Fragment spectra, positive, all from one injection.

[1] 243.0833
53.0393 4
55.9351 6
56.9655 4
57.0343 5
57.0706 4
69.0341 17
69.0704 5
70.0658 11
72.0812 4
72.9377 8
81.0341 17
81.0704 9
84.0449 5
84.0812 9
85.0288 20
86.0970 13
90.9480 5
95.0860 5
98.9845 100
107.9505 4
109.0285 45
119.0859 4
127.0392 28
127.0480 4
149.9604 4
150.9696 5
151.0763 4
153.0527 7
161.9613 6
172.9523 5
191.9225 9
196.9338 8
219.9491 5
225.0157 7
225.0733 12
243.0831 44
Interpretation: Losses from the precursor: H2O to 225.0733. Low-mass fragments fit 85.0288 C4H5O2+, 81.0704 C6H9+, 81.0341 C5H5O+, 69.0341 C4H5O+. Formula: undetermined. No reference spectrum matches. Retention time: 78 s.

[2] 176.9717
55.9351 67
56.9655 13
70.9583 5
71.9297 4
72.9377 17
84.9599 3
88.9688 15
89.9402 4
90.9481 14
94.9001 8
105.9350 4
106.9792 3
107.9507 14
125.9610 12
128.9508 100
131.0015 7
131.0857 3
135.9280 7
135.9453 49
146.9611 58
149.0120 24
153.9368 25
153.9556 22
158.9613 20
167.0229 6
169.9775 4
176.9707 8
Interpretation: Likely inorganic or metal-containing ion. Confidence 0.80. Retention time: 80 s.

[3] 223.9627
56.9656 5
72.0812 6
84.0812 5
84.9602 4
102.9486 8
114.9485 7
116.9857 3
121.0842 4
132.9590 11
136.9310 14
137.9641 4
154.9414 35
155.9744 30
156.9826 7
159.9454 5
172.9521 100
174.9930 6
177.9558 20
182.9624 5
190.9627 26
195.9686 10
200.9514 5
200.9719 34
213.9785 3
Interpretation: Likely inorganic or metal-containing ion. Confidence 0.80. Retention time: 78 s.

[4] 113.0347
67.0549 2
69.0340 1
70.0293 34 C3H4NO+ (HNCO lost)
71.0497 1
90.0010 2
95.0243 3 C4H3N2O+ (H2O lost)
95.0493 1
96.0083 21 C4H2NO2+ (NH3 lost)
96.0448 1
99.0063 2
113.0347 100 precursor
Interpretation: [M+H]+ of C4H4N2O2; best candidate, uncertain: Uracil, O=c1cc[nH]c(=O)[nH]1. Confidence 0.66. Retention time: 77 s.
Candidates for C4H4N2O2 [M+H]+, with the chance of each: Uracil, O=c1cc[nH]c(=O)[nH]1 0.66; other 0.34

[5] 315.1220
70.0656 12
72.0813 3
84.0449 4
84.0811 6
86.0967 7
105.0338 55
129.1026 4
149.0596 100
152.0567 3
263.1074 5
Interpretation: Low-mass fragments fit 86.0967 C5H12N+, 84.0811 C5H10N+, 70.0656 C4H8N+. Formula: undetermined. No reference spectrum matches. Retention time: 76 s.

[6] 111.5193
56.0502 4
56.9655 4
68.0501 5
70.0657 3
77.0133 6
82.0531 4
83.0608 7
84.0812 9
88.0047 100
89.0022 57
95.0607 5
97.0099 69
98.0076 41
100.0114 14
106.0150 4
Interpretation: Formula: undetermined. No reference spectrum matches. Retention time: 75 s.

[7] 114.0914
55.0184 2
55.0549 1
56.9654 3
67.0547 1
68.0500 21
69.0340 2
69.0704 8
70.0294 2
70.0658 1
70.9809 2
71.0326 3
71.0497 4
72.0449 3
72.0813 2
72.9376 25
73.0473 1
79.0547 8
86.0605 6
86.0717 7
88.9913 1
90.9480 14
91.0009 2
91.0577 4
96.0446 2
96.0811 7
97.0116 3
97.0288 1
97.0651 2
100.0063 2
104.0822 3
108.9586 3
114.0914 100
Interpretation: [M+H]+ of C6H11NO; best candidate, uncertain: Caprolactam, OC1=NCCCCC1. Retention time: 77 s.

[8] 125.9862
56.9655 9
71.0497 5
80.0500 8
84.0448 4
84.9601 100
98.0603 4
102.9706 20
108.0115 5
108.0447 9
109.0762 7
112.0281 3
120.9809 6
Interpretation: Reads as calcium adduct ion (CaC3H4NO2+). Confidence 0.65. Retention time: 77 s.

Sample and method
Organism or sample type: Golden Syrian hamster
Instrument: Q Exactive Plus
Preparation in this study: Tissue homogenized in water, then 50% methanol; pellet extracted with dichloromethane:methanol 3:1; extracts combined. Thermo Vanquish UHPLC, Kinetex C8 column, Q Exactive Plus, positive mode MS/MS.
Treatment: no antibiotics
Health: infected with Leishmania donovani
Material: spleen
Method: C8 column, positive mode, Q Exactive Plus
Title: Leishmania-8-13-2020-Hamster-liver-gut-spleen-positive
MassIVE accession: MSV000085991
